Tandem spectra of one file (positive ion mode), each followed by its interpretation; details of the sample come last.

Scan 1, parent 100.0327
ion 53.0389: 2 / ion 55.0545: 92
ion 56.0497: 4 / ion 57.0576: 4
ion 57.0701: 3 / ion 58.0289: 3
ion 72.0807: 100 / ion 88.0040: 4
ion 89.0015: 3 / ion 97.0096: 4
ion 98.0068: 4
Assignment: Low-mass fragments fit 55.0545 C4H7+. tR 497 s.

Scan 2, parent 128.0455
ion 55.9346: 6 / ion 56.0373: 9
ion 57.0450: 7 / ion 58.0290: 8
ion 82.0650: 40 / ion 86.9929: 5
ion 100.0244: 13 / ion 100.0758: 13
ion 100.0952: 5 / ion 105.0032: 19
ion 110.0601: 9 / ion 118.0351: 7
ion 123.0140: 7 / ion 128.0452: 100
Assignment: Ion formula probably C4H6N3O2+. This ion alone may not settle the call. tR 434 s.

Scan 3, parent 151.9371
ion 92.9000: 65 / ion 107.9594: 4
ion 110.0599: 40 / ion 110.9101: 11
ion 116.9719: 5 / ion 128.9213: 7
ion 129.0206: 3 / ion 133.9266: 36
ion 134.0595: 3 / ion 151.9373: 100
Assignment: Likely inorganic or metal-containing ion. Estimated probability 0.80. tR 501 s.

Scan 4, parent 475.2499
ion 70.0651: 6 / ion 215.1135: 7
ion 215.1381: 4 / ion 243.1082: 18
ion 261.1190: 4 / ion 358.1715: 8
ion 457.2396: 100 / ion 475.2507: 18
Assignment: Losses from the precursor: H2O to 457.2396. Low-mass fragments fit 70.0651 C4H8N+. tR 448 s.

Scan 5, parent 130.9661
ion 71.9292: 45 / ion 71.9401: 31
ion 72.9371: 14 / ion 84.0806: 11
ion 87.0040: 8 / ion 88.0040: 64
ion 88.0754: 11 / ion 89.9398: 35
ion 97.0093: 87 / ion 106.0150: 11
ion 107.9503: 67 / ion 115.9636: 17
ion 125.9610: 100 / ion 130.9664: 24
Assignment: Likely inorganic or metal-containing ion. Estimated probability 0.80. tR 729 s.

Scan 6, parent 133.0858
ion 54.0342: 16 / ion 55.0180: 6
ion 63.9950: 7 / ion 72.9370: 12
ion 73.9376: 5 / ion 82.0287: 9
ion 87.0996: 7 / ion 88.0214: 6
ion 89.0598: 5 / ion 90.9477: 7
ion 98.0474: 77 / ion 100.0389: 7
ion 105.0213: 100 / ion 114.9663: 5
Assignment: Ion C6H13O3+, likely [M+H]+ of C6H12O3; structure open. tR 417 s.

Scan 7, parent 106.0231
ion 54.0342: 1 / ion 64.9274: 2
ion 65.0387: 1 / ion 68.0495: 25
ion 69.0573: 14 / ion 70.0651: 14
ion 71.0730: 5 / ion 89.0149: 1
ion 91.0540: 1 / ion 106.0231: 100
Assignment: Not annotated. tR 490 s.

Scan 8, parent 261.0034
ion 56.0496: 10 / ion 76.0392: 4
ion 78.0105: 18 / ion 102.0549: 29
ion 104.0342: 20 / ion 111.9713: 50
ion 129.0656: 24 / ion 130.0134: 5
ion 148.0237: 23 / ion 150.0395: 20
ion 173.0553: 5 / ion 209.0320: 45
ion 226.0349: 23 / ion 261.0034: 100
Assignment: Low-mass fragments fit 104.0342 C3H6NO3+, 76.0392 C2H6NO2+, 56.0496 C3H6N+. tR 447 s.

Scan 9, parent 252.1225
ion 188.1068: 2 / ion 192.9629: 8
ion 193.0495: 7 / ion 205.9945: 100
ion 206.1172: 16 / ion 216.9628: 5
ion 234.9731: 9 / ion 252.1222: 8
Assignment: Ion formula probably C13H18NO4+. Much of the strong signal is not assigned to this ion. tR 485 s.

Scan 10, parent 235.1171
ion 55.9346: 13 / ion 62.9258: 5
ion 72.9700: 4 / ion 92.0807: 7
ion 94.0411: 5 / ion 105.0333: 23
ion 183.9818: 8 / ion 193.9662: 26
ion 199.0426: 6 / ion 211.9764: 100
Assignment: Composition C10H19O6+; not identified further. This scan alone may not settle the call. Much of the strong signal is not assigned to this ion. tR 552 s.

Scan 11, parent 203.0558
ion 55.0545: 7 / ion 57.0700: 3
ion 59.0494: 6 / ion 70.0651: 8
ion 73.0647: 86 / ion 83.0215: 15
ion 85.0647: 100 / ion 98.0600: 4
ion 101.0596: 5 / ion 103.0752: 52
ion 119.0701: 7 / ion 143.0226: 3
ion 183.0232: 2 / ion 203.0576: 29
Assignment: Low-mass fragments fit 101.0596 C5H9O2+, 85.0647 C5H9O+, 73.0647 C4H9O+, 59.0494 C3H7O+, 55.0545 C4H7+. tR 563 s.

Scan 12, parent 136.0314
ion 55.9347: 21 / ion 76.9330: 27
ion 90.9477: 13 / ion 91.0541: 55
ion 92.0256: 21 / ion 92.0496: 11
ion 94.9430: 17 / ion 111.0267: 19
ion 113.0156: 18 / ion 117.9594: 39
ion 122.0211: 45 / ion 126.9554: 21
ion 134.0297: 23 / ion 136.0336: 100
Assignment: Unassigned. tR 552 s.

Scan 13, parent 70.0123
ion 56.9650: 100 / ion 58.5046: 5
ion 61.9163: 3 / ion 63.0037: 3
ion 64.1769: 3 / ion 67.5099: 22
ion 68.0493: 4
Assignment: Likely inorganic or metal-containing ion. Estimated probability 0.65. tR 682 s.

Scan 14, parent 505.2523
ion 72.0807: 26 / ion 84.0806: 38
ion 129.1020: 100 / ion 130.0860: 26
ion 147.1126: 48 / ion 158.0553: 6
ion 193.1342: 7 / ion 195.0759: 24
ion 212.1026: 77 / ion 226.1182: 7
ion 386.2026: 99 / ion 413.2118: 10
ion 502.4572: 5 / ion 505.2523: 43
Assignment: Low-mass fragments fit 147.1126 C6H15N2O2+, 130.0860 C6H12NO2+, 129.1020 C6H13N2O+, 84.0806 C5H10N+, 72.0807 C4H10N+. Commonly read as 84.0806 (lysine or pipecolate immonium), though other structures fit. tR 597 s.

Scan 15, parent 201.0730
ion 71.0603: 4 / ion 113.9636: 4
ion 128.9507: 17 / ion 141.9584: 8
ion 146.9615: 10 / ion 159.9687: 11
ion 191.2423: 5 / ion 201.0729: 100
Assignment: Ion formula probably C7H14NaO5+. This ion alone may not settle the call. tR 476 s.

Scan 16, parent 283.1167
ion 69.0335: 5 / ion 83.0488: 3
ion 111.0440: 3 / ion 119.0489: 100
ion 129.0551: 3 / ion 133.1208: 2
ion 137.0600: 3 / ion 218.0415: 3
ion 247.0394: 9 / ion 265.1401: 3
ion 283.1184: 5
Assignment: Ranked ion formulas (unconfirmed): C14H19O6+ 0.65. If right, neutral C14H18O6, [M+H]+. If C14H19O6+: main product ions: 119.0489 C8H7O+, 69.0335 C4H5O+. tR 587 s.

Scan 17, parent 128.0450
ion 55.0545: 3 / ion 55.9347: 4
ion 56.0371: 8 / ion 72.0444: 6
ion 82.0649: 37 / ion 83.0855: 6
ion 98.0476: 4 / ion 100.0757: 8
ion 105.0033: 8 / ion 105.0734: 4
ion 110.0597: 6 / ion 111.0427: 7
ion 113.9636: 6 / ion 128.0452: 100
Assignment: Ion formula probably C4H6N3O2+. This spectrum alone may not be enough to confirm it. tR 583 s.

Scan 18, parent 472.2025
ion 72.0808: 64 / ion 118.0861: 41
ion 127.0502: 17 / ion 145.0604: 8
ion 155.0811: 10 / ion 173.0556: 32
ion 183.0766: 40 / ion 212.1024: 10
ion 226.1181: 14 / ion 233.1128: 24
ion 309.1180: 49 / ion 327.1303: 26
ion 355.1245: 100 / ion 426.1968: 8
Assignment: Ion C19H30N5O9+, likely [M+H]+ of C19H29N5O9; structure open. Estimated probability 0.71. tR 500 s.
Ranked candidates for C19H29N5O9 [M+H]+: 0.12 CC(NC(=O)C1CCC(=O)N1)C(=O)NCC(=O)NC(CC(=O)O)C(=O)NC(C(=O)O)C(C)C (in silico); 0.88 none of these
Peaks: 72.0808: C4H10N+; 118.0861: C5H12NO2+; 127.0502: C5H7N2O2+; 145.0604: C5H9N2O3+; 155.0811: C7H11N2O2+; 173.0556: C6H9N2O4+; 183.0766: C8H11N2O3+; 212.1024: C9H14N3O3+; 226.1181: C10H16N3O3+; 233.1128: C9H17N2O5+; 327.1303: C13H19N4O6+; 355.1245: C14H19N4O7+; 426.1968: C18H28N5O7+ loss of CH2O2

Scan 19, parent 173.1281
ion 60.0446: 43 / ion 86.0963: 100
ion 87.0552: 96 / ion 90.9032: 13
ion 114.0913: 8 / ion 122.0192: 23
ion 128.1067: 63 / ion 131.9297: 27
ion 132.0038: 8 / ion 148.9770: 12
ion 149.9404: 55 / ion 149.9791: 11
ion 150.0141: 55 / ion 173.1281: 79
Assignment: Ion formula probably C8H17N2O2+. Possibly formed in the source. Estimated probability 0.66. tR 498 s.
Peaks: 60.0446: C2H6NO+; 86.0963: C5H12N+ loss of C3H5NO2; 87.0552: C3H7N2O+ loss of C5H10O; 114.0913: C6H12NO+ loss of C2H5NO; 128.1067: C7H14NO+ loss of CH3NO; 173.1281: C8H17N2O2+ (precursor)

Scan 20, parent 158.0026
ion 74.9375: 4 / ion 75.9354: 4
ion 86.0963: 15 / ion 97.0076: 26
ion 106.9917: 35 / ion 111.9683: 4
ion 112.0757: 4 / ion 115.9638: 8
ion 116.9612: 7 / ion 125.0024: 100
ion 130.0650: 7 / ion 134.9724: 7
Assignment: No annotation. tR 611 s.

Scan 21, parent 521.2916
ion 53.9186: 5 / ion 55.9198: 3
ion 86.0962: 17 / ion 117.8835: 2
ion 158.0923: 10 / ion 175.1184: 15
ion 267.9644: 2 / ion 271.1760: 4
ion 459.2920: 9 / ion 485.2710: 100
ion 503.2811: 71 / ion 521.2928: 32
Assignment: Ranked ion formulas (unconfirmed): C21H41N6O9+ 0.56. If right, neutral C21H40N6O9, [M+H]+. If C21H41N6O9+: fragment formulas: 503.2811 C21H39N6O8+, 485.2710 C21H37N6O7+, 459.2920 C20H39N6O6+, 271.1760 C12H23N4O3+, 175.1184 C6H15N4O2+, 158.0923 C6H12N3O2+, 86.0962 C5H12N+. Losses from the precursor: H2O to 503.2811, 2 H2O to 485.2710. tR 559 s.

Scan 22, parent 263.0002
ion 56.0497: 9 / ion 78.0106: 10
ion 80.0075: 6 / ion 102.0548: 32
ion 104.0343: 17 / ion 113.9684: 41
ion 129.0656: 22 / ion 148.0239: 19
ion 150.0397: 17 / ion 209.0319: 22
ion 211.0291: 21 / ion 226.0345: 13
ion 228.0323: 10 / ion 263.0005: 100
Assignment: Low-mass fragments fit 56.0497 C3H6N+. tR 448 s.

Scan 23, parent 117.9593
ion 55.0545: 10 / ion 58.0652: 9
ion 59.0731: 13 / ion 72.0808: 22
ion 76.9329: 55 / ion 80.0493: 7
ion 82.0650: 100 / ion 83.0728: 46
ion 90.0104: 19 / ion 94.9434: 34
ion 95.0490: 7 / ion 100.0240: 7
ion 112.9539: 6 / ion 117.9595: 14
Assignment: No annotation. tR 551 s.

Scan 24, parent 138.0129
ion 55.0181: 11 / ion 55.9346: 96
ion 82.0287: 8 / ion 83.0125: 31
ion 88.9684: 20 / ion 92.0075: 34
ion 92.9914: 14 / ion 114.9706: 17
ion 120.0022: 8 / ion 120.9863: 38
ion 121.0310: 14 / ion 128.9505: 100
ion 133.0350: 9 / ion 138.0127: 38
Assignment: Losses from the precursor: NH3 to 120.9863, CH3NO to 92.9914, CH2O2 to 92.0075. tR 409 s.

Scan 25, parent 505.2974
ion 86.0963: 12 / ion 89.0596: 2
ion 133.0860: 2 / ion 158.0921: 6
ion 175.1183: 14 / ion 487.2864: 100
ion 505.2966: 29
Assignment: Ranked ion formulas (unconfirmed): C21H41N6O8+ 0.61. If right, neutral C21H40N6O8, [M+H]+. If C21H41N6O8+: assigned ions: 487.2864 C21H39N6O7+, 175.1183 C6H15N4O2+, 158.0921 C6H12N3O2+, 86.0963 C5H12N+. Losses from the precursor: H2O to 487.2864. tR 572 s.

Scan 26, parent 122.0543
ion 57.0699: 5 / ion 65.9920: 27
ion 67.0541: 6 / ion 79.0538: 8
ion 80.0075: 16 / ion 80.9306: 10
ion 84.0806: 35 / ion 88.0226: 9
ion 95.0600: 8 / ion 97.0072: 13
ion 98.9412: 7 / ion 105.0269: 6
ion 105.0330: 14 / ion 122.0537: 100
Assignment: Losses from the precursor: NH3 to 105.0269, C3H6 to 80.0075, C4H8 to 65.9920. tR 563 s.

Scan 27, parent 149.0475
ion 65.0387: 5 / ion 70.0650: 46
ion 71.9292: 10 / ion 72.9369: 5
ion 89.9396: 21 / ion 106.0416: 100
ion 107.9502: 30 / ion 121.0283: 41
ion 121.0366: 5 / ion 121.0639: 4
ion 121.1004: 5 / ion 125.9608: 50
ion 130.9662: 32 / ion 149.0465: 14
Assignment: Losses from the precursor: HNCO to 106.0416. Low-mass fragments fit 70.0650 C4H8N+. Commonly read as 70.0650 (proline immonium), though other structures fit. tR 575 s.

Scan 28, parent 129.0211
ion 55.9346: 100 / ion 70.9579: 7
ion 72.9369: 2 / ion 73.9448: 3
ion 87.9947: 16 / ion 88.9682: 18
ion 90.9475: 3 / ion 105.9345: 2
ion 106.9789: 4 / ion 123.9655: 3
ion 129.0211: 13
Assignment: Likely inorganic or metal-containing ion. Estimated probability 0.80. tR 540 s.

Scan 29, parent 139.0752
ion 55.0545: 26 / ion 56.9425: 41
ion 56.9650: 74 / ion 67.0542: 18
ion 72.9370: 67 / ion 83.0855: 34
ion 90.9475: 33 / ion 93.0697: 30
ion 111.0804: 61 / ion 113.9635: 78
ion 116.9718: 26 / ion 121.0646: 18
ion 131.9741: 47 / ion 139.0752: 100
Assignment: Ion formula probably C8H11O2+. Much of the strong signal is not assigned to this ion. tR 528 s.

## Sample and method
Sample origin: Homo sapiens
Preparation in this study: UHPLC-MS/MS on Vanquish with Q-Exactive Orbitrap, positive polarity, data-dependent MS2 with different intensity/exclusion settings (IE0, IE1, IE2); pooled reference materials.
Run details: material: plasma; method: LC-MS/MS positive, data-dependent MS2 setting IE2
Data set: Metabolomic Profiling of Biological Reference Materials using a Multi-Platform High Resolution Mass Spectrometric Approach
